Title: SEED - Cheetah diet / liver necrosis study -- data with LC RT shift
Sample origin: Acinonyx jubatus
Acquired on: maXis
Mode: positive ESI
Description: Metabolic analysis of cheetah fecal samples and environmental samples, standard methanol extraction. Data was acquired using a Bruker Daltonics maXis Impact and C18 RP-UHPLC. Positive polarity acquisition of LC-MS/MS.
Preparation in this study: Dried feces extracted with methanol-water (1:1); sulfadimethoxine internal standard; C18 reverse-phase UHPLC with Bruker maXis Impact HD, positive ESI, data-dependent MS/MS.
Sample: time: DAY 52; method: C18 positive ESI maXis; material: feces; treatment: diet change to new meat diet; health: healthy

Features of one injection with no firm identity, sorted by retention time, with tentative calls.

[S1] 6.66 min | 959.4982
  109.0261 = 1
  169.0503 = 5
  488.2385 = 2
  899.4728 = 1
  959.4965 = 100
C49H76NaO17+; most likely C49H76O17 as [M+Na]+. No structure assigned. Another ion of the same compound would help confirm this.
Assigned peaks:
- 109.0261 = C4H6NaO2+
- 169.0503 = C8H9O4+
- 488.2385 = C25H37NaO8+•
- 959.4965 = C49H76NaO17+ (precursor)

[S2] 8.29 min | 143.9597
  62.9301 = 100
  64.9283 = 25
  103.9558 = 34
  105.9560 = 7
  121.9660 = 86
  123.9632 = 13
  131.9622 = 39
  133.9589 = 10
Reads as inorganic or metal-containing ion.

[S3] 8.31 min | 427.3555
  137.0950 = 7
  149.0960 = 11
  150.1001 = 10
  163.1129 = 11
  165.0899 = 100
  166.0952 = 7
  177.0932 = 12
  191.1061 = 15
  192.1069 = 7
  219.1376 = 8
Best ion formula, uncertain: C29H47O2+. This scan alone may not settle the call.

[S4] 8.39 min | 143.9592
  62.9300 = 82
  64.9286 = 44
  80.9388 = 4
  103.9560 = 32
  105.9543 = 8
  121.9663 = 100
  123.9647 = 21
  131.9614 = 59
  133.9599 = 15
Reads as inorganic or metal-containing ion.

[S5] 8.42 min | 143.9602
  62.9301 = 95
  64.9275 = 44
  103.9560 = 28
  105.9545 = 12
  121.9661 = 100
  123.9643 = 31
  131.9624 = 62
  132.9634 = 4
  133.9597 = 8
Reads as inorganic or metal-containing ion.

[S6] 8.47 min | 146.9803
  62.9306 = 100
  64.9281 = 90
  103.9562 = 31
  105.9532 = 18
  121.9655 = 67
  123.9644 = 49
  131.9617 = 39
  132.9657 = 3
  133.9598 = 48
Reads as inorganic or metal-containing ion.

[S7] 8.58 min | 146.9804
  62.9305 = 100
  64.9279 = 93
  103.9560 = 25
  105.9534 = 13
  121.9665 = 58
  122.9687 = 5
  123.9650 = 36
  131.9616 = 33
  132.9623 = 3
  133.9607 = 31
Reads as inorganic or metal-containing ion.

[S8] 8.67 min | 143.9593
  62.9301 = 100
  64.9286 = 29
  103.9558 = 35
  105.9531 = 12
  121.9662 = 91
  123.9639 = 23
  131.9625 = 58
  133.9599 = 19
Reads as inorganic or metal-containing ion.

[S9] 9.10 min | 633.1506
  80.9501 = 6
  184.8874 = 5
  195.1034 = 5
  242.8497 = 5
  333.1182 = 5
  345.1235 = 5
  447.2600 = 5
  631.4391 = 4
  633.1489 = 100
Reads as siloxane background ion. This scan alone may not settle the call.

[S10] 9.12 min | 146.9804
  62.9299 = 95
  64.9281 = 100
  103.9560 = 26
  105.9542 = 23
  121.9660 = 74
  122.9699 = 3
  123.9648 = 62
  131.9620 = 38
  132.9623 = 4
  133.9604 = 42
Reads as inorganic or metal-containing ion.

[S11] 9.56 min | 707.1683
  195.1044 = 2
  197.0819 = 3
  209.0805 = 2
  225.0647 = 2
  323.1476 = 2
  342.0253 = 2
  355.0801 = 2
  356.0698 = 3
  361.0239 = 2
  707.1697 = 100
Reads as siloxane background ion. This scan alone may not settle the call.

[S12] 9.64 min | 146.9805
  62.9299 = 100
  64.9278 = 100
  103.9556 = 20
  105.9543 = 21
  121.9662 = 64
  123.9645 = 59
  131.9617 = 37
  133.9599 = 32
Reads as inorganic or metal-containing ion.

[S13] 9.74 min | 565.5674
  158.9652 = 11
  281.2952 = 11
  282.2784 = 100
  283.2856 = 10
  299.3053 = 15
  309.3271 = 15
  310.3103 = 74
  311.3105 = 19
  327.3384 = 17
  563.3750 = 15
Best ion formula, uncertain: C36H73N2O2+. This spectrum alone may not be enough to confirm it.
Assigned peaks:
- 281.2952 = C18H37N2+
- 282.2784 = C18H36NO+
- 299.3053 = C18H39N2O+
- 309.3271 = C20H41N2+
- 310.3103 = C20H40NO+
- 327.3384 = C20H43N2O+
Candidates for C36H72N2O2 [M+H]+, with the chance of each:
- N-[2-(hexadecanoylamino)ethyl]octadecanamide, CCCCCCCCCCCCCCCCCC(=O)NCCNC(=O)CCCCCCCCCCCCCCC (11%)
- CCCCCCCCCCCCCCCC(=O)NCCN(CC)C(=O)CCCCCCCCCCCCCCC (in silico) (5%)
- none of these (84%)

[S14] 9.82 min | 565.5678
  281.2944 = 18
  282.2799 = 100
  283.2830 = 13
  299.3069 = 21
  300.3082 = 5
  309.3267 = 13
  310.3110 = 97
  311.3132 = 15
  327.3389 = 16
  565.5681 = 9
Likely N-[2-(hexadecanoylamino)ethyl]octadecanamide, CCCCCCCCCCCCCCCCCC(=O)NCCNC(=O)CCCCCCCCCCCCCCC or a close isomer (C36H72N2O2, [M+H]+). Class: Fatty Acyls.
Assigned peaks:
- 281.2944 = C18H37N2+
- 282.2799 = C18H36NO+
- 299.3069 = C18H39N2O+
- 309.3267 = C20H41N2+
- 310.3110 = C20H40NO+
- 565.5681 = C36H73N2O2+ (precursor)
Candidates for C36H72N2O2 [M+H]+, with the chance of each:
- N-[2-(hexadecanoylamino)ethyl]octadecanamide, CCCCCCCCCCCCCCCCCC(=O)NCCNC(=O)CCCCCCCCCCCCCCC (73%)
- none of these (27%)

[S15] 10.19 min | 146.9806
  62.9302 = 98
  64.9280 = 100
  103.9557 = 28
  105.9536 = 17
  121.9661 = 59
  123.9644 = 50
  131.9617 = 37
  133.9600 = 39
Reads as inorganic or metal-containing ion.
